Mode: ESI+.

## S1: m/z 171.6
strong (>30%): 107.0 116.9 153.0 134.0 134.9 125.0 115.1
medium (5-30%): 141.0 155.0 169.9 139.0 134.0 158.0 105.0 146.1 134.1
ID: Reads as inorganic or metal-containing ion. (p = 0.65). RT 3.3 min.

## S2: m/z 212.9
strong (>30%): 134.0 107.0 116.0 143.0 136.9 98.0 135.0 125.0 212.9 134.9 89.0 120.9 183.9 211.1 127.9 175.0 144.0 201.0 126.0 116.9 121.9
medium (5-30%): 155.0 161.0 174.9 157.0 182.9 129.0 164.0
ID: Reads as inorganic or metal-containing ion. (p = 0.65). RT 2.6 min.

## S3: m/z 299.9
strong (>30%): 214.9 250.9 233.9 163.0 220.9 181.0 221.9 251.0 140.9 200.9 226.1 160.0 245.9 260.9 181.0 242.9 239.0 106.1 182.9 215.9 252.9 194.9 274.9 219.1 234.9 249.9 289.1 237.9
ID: Reads as inorganic or metal-containing ion. (p = 0.65). RT 2.3 min.

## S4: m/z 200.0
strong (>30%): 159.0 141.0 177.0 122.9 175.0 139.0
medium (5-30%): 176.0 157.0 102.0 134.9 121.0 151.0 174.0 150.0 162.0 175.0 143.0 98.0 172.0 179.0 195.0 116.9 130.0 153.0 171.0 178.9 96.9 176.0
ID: Reads as inorganic or metal-containing ion. (p = 0.80). RT 3.3 min.

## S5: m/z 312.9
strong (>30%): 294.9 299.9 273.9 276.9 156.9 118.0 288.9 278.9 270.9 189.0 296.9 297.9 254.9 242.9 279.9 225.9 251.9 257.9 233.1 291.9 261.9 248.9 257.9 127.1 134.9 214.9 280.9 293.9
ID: Reads as inorganic or metal-containing ion. (p = 0.65). RT 2.3 min.

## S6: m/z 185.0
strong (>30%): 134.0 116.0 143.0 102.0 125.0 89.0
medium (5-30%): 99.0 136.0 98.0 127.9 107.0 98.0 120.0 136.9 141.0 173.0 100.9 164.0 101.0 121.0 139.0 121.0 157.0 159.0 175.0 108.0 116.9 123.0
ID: Reads as inorganic or metal-containing ion. (p = 0.65). RT 2.9 min.

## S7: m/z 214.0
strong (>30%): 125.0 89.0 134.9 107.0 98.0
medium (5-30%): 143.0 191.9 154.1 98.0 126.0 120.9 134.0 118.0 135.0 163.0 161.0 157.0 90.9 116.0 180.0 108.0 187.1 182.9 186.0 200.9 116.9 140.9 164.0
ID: Best ion formula, uncertain: C10H9NNaO3+. This ion alone may not settle the call. RT 3.1 min.

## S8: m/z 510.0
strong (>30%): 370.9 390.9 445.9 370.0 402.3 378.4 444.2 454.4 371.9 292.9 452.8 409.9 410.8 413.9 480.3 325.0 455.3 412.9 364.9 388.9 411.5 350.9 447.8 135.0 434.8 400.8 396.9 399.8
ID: Reads as inorganic or metal-containing ion. (p = 0.65). RT 2.4 min.

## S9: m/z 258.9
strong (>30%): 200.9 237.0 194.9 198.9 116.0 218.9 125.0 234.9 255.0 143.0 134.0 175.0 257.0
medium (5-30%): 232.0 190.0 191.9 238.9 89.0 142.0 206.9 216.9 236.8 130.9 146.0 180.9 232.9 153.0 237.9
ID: Reads as inorganic or metal-containing ion. (p = 0.65). RT 2.4 min.

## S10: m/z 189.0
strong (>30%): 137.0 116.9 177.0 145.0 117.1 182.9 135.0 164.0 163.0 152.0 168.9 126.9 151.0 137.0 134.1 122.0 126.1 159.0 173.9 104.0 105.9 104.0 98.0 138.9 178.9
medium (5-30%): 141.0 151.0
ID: Reads as inorganic or metal-containing ion. (p = 0.65). RT 3.4 min.

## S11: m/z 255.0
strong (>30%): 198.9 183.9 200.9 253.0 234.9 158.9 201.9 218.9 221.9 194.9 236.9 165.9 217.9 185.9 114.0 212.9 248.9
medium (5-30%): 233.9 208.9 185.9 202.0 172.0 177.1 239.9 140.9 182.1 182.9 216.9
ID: Reads as inorganic or metal-containing ion. (p = 0.65). RT 2.5 min.

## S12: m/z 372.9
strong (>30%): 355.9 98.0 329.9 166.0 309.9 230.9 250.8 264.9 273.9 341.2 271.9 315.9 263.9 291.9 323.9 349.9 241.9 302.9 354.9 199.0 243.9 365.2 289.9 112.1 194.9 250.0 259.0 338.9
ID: Reads as inorganic or metal-containing ion. (p = 0.65). RT 2.4 min.

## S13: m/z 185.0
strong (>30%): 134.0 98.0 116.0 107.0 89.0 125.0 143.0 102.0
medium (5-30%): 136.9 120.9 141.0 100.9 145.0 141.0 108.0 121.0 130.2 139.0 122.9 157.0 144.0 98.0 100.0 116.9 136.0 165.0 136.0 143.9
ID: Reads as inorganic or metal-containing ion. (p = 0.65). RT 2.6 min.

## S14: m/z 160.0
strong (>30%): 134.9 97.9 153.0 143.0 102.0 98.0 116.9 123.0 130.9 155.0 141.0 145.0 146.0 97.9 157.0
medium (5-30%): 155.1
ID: Reads as inorganic or metal-containing ion. (p = 0.65). RT 2.6 min.

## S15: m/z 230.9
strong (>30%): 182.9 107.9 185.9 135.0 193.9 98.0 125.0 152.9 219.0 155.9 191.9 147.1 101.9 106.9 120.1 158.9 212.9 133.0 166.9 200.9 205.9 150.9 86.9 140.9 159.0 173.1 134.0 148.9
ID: Reads as inorganic or metal-containing ion. (p = 0.65). RT 2.6 min.
